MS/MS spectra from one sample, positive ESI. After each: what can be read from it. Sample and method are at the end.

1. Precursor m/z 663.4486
607.3856 [100] C38H56O4P+ loss of C4H8
663.4479 [76] C42H64O4P+ precursor
551.3257 [49] C34H48O4P+
608.3898 [45]
495.2608 [31] C30H40O4P+
496.2605 [15]
552.3265 [15]
647.5403 [11]
191.1019 [8]
609.3906 [7]
97.1007 [6] C7H13+
111.1143 [5]
385.2733 [5]
57.0685 [4] C4H9+
607.4927 [4]
150.1344 [4]
609.2200 [4]
439.1974 [4] C26H32O4P+
235.1288 [4]
553.3275 [4]
449.2081 [4]
606.3779 [4]
Annotation: [M+H]+ of C42H63O4P, probably Tris(2,4-di-tert-butylphenyl)phosphate, CC(C)(C)c1ccc(OP(=O)(Oc2ccc(C(C)(C)C)cc2C(C)(C)C)Oc2ccc(C(C)(C)C)cc2C(C)(C)C)c(C(C)(C)C)c1. Likely class: Organic phosphoric acids and derivatives. It comes off at 38.2 min.
Candidates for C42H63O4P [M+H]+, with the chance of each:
- Tris(2,4-di-tert-butylphenyl)phosphate, CC(C)(C)c1ccc(OP(=O)(Oc2ccc(C(C)(C)C)cc2C(C)(C)C)Oc2ccc(C(C)(C)C)cc2C(C)(C)C)c(C(C)(C)C)c1 0.84
- other 0.16

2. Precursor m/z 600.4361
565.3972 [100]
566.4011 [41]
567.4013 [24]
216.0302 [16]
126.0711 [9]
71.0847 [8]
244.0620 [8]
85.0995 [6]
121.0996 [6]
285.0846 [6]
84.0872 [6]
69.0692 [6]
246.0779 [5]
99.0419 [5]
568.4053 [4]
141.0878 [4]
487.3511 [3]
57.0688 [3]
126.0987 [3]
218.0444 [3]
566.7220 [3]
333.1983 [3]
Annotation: Precursor loses H2O + NH3 to 565.3972. By mass alone: 121.0996 C9H13+, 85.0995 C6H13+, 71.0847 C5H11+, 69.0692 C5H9+. No formula scored well. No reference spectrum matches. It comes off at 38.5 min.

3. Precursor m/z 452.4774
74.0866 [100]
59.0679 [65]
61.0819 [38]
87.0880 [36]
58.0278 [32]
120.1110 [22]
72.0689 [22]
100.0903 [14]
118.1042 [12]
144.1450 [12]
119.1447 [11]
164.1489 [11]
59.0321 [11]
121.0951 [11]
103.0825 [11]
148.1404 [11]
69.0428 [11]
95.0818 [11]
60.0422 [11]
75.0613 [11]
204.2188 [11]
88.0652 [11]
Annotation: By mass alone: 121.0951 C4H13N2O2+, 58.0278 C2H4NO+. No formula scored well. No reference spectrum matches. It comes off at 39.1 min.

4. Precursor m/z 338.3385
55.0550 [100]
57.0692 [51] C4H9+
81.0688 [32] C6H9+
69.0694 [22] C5H9+
107.0836 [20] C8H11+
109.0991 [19]
72.0422 [16]
71.0865 [16]
67.0528 [12] C5H7+
89.0794 [12]
86.0590 [11] C4H8NO+
94.0729 [11]
95.0852 [11] C7H11+
69.0344 [11]
296.3303 [11] C20H42N+ loss of C2H2O
55.0173 [11] C3H3O+
83.0831 [11]
123.0794 [10] C8H11O+
133.1010 [10] C10H13+
93.0691 [10] C7H9+
82.0748 [10]
119.0829 [9]
Annotation: The ion is C22H44NO+. It comes off at 39.7 min.

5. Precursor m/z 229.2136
57.0695 [100] C4H9+
108.0435 [34]
95.0474 [18]
125.0945 [17] C8H13O+
81.0701 [17] C6H9+
85.0635 [17] C5H9O+
79.0521 [17]
71.0837 [17]
69.0697 [17] C5H9+
103.0774 [17]
55.0519 [17]
89.0579 [17]
95.0829 [15]
111.0407 [15]
133.0996 [14]
70.0702 [10]
50.9813 [9]
188.1157 [8]
172.0991 [3]
103.1181 [3]
185.0948 [2]
75.0408 [2]
Annotation: C14H29O2+; most likely C14H28O2 as [M+H]+. No structure assigned. It comes off at 40.0 min.

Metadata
Acquired on: 6520 Quadrupole Time-of-Flight LC/MS
Run type: blank
Study: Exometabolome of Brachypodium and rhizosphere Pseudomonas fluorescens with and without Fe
Tags: Grass, Pseudomonas, Iron deficiency, Phytosiderophore
Repository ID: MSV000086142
